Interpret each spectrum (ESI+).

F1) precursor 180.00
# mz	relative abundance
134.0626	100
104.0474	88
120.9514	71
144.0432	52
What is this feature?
Reads as inorganic or metal-containing ion. This scan alone may not settle the call. Observed at 4.0 min.

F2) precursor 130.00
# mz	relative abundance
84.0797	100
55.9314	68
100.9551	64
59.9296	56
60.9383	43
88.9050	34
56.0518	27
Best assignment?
Reads as inorganic or metal-containing ion. Observed at 4.0 min.

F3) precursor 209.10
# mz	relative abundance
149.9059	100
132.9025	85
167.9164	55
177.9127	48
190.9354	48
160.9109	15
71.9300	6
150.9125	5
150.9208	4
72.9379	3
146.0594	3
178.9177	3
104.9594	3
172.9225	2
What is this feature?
Reads as inorganic or metal-containing ion. Observed at 4.1 min.

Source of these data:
Mass spectrometer: ABI Sciex 5600 TripleTOF
Run type: standard
Sample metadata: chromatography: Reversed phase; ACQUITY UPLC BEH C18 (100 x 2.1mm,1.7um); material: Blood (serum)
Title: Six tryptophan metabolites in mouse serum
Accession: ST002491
